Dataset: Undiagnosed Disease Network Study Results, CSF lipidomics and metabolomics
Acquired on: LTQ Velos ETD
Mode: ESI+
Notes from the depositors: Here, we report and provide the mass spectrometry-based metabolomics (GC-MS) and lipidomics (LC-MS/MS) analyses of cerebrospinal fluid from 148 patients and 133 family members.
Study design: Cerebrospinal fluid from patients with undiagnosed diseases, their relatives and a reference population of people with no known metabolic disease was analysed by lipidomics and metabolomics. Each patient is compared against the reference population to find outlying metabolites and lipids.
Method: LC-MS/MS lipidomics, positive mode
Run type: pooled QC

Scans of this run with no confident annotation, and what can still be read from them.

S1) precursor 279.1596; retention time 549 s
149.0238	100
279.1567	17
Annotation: [M+H]+ of C16H22O4; a weak lead is Dibutyl phthalate, CCCCOC(=O)c1ccccc1C(=O)OCCCC or something close to it.
Peak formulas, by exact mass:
149.0238 C8H5O3+
279.1567 C16H23O4+ precursor
Candidates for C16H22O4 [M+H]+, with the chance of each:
Dibutyl phthalate, CCCCOC(=O)c1ccccc1C(=O)OCCCC 51%
Diisobutyl phthalate, CC(C)COC(=O)c1ccccc1C(=O)OCC(C)C 7%
MEHP, CCCCC(CC)COC(=O)c1ccccc1C(=O)O 5%
none of these 37%

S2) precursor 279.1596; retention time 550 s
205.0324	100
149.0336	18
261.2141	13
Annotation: Composition C16H23O4+; not identified further. A better scan would help confirm this. Some main peaks are unassigned, so the spectrum may be mixed.

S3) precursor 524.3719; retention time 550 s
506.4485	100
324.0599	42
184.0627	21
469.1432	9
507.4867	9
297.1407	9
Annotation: Tentative composition C26H55NO7P+. Some main peaks are unassigned, so the spectrum may be mixed.

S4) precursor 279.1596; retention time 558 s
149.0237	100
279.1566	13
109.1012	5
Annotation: [M+H]+ of C16H22O4; a weak lead is Dibutyl phthalate, CCCCOC(=O)c1ccccc1C(=O)OCCCC or something close to it. Likely class: Benzene and substituted derivatives.
Peak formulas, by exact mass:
109.1012 C8H13+
149.0237 C8H5O3+
279.1566 C16H23O4+ precursor
Candidates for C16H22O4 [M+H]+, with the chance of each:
Dibutyl phthalate, CCCCOC(=O)c1ccccc1C(=O)OCCCC 52%
Diisobutyl phthalate, CC(C)COC(=O)c1ccccc1C(=O)OCC(C)C 7%
MEHP, CCCCC(CC)COC(=O)c1ccccc1C(=O)O 5%
none of these 36%

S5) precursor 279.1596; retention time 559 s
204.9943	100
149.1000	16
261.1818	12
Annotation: Composition C16H23O4+; not identified further. A better scan would help confirm this. Some main peaks are unassigned, so the spectrum may be mixed.

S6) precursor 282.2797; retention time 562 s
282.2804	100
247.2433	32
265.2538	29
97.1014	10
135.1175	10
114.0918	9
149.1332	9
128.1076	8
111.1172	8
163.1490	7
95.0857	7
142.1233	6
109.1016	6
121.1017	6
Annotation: A weak lead: FA 18:1 amide, C18H35NO, [M+H]+.
Peak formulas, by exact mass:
95.0857 C7H11+
97.1014 C7H13+
109.1016 C8H13+
111.1172 C8H15+
114.0918 C6H12NO+
121.1017 C9H13+
128.1076 C7H14NO+
135.1175 C10H15+
142.1233 C8H16NO+
149.1332 C11H17+
247.2433 C18H31+ (H2O + NH3 lost)
265.2538 C18H33O+ (NH3 lost)
282.2804 C18H36NO+ precursor

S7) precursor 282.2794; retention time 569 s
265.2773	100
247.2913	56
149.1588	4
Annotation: A weak lead: FA 18:1 amide, C18H35NO, [M+H]+. A better scan would help confirm this.

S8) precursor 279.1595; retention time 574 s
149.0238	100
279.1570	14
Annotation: [M+H]+ of C16H22O4; a weak lead is Dibutyl phthalate, CCCCOC(=O)c1ccccc1C(=O)OCCCC or something close to it.
Peak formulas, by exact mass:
149.0238 C8H5O3+
279.1570 C16H23O4+ precursor
Candidates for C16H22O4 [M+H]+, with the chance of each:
Dibutyl phthalate, CCCCOC(=O)c1ccccc1C(=O)OCCCC 52%
Diisobutyl phthalate, CC(C)COC(=O)c1ccccc1C(=O)OCC(C)C 7%
MEHP, CCCCC(CC)COC(=O)c1ccccc1C(=O)O 5%
none of these 36%

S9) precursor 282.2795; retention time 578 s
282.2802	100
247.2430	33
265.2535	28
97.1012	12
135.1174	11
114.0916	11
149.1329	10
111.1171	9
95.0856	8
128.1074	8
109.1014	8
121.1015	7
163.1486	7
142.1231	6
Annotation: A weak lead: FA 18:1 amide, C18H35NO, [M+H]+.
Peak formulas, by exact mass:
95.0856 C7H11+
97.1012 C7H13+
109.1014 C8H13+
111.1171 C8H15+
114.0916 C6H12NO+
121.1015 C9H13+
128.1074 C7H14NO+
135.1174 C10H15+
142.1231 C8H16NO+
149.1329 C11H17+
247.2430 C18H31+ (H2O + NH3 lost)
265.2535 C18H33O+ (NH3 lost)
282.2802 C18H36NO+ precursor

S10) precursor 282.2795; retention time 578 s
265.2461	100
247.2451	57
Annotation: Tentative composition C18H36NO+. Some main peaks are unassigned, so the spectrum may be mixed.

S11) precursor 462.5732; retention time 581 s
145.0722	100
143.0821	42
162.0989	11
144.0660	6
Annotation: Low-mass fragments fit 144.0660 C6H10NO3+, 143.0821 C6H11N2O2+. No confident formula. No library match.

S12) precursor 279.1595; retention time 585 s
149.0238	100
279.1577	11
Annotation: [M+H]+ of C16H22O4; a weak lead is Dibutyl phthalate, CCCCOC(=O)c1ccccc1C(=O)OCCCC or something close to it. Likely class: Benzene and substituted derivatives.
Peak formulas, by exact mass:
149.0238 C8H5O3+
279.1577 C16H23O4+ precursor
Candidates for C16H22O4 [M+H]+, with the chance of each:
Dibutyl phthalate, CCCCOC(=O)c1ccccc1C(=O)OCCCC 51%
Diisobutyl phthalate, CC(C)COC(=O)c1ccccc1C(=O)OCC(C)C 7%
MEHP, CCCCC(CC)COC(=O)c1ccccc1C(=O)O 5%
none of these 37%

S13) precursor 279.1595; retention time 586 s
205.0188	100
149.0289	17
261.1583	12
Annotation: Composition C16H23O4+; not identified further. A better scan would help confirm this. Some main peaks are unassigned, so the spectrum may be mixed.

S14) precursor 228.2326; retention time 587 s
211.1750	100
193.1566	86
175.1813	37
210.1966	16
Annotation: Composition C14H30NO+; not identified further. A better scan would help confirm this. Some main peaks are unassigned, so the spectrum may be mixed.

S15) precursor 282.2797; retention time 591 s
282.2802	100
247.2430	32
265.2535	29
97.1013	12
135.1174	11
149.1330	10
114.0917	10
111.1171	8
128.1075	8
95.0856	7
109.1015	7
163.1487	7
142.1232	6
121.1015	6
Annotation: A weak lead: FA 18:1 amide, C18H35NO, [M+H]+.
Peak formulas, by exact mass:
95.0856 C7H11+
97.1013 C7H13+
109.1015 C8H13+
111.1171 C8H15+
114.0917 C6H12NO+
121.1015 C9H13+
128.1075 C7H14NO+
135.1174 C10H15+
142.1232 C8H16NO+
149.1330 C11H17+
247.2430 C18H31+ (H2O + NH3 lost)
265.2535 C18H33O+ (NH3 lost)
282.2802 C18H36NO+ precursor

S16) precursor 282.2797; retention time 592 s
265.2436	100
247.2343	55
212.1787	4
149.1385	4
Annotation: Tentative composition C18H36NO+. A better scan would help confirm this. Some main peaks are unassigned, so the spectrum may be mixed.

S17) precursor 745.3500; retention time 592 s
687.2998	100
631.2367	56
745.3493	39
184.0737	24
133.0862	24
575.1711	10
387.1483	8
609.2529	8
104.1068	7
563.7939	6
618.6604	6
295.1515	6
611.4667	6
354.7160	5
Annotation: Low-mass fragments fit 133.0862 C6H13O3+, 104.1068 C5H14NO+. Commonly read as 133.0862 (polyethylene glycol unit), though other structures fit. Ranked ion formulas (unconfirmed): C45H49N2O8+ (score 0.22, explains 75%). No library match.

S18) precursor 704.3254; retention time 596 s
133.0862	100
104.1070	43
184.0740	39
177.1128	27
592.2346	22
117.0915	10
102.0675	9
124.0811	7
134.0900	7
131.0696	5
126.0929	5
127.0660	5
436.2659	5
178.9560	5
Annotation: Low-mass fragments fit 133.0862 C6H13O3+, 117.0915 C6H13O2+, 104.1070 C5H14NO+. Commonly read as 133.0862 (polyethylene glycol unit), 104.1070 (choline), though other structures fit. No confident formula. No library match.

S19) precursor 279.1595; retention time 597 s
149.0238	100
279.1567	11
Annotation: [M+H]+ of C16H22O4; a weak lead is Dibutyl phthalate, CCCCOC(=O)c1ccccc1C(=O)OCCCC or something close to it. Likely class: Benzene and substituted derivatives.
Peak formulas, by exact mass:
149.0238 C8H5O3+
279.1567 C16H23O4+ precursor
Candidates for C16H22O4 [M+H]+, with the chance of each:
Dibutyl phthalate, CCCCOC(=O)c1ccccc1C(=O)OCCCC 51%
Diisobutyl phthalate, CC(C)COC(=O)c1ccccc1C(=O)OCC(C)C 7%
MEHP, CCCCC(CC)COC(=O)c1ccccc1C(=O)O 5%
none of these 37%

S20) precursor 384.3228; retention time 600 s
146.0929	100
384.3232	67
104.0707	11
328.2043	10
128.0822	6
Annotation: Likely formula C21H41N3O3 ([M+H]+, ion C21H42N3O3+).
Peak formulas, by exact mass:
104.0707 C4H10NO2+
128.0822 C5H10N3O+
146.0929 C5H12N3O2+
384.3232 C21H42N3O3+ precursor
Candidates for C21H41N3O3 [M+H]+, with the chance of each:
CCCCCCCCCCCCCCCC(=O)NC(=N)N(C)CC(=O)OC (in silico) 15%
none of these 85%

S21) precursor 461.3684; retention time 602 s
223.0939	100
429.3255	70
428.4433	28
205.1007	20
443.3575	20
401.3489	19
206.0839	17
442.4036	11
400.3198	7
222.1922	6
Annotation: Mass differences fit H2O to 443.3575, C2H4O2 to 401.3489. No confident formula. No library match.

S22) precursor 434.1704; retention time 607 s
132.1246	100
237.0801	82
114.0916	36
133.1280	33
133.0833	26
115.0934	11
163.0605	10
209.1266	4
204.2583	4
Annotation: Tentative composition C22H26F2N3O2S+. A better scan would help confirm this.
Peak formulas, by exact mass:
114.0916 C6H12NO+
237.0801 C15H11NO2+•

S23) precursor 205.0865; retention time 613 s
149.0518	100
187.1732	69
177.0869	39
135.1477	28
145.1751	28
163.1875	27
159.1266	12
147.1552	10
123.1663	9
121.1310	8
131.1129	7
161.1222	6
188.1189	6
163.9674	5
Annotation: Tentative composition C12H13O3+. A better scan would help confirm this. Some main peaks are unassigned, so the spectrum may be mixed.

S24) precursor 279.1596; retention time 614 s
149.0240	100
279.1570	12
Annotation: [M+H]+ of C16H22O4; a weak lead is Dibutyl phthalate, CCCCOC(=O)c1ccccc1C(=O)OCCCC or something close to it.
Peak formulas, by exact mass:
149.0240 C8H5O3+
279.1570 C16H23O4+ precursor
Candidates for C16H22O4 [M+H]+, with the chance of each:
Dibutyl phthalate, CCCCOC(=O)c1ccccc1C(=O)OCCCC 52%
Diisobutyl phthalate, CC(C)COC(=O)c1ccccc1C(=O)OCC(C)C 7%
MEHP, CCCCC(CC)COC(=O)c1ccccc1C(=O)O 5%
none of these 36%

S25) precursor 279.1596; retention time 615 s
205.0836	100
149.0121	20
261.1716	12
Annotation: Composition C16H23O4+; not identified further. A better scan would help confirm this. Some main peaks are unassigned, so the spectrum may be mixed.

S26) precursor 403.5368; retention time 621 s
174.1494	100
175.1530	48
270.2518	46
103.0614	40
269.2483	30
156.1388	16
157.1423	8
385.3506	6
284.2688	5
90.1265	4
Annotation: Low-mass fragments fit 174.1494 C9H20NO2+, 156.1388 C9H18NO+. No confident formula. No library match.

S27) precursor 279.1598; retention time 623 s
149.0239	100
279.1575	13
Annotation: [M+H]+ of C16H22O4; a weak lead is Dibutyl phthalate, CCCCOC(=O)c1ccccc1C(=O)OCCCC or something close to it.
Peak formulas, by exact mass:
149.0239 C8H5O3+
279.1575 C16H23O4+ precursor
Candidates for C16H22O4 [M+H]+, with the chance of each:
Dibutyl phthalate, CCCCOC(=O)c1ccccc1C(=O)OCCCC 51%
Diisobutyl phthalate, CC(C)COC(=O)c1ccccc1C(=O)OCC(C)C 7%
MEHP, CCCCC(CC)COC(=O)c1ccccc1C(=O)O 5%
none of these 37%

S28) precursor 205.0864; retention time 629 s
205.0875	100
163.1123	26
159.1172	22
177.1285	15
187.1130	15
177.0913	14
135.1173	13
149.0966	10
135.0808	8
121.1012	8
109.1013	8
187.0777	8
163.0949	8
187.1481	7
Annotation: Tentative composition C12H13O3+. A better scan would help confirm this.

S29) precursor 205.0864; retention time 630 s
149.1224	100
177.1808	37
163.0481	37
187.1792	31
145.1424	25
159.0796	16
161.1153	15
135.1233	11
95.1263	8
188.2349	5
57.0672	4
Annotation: Tentative composition C12H13O3+. A better scan would help confirm this. Some main peaks are unassigned, so the spectrum may be mixed.
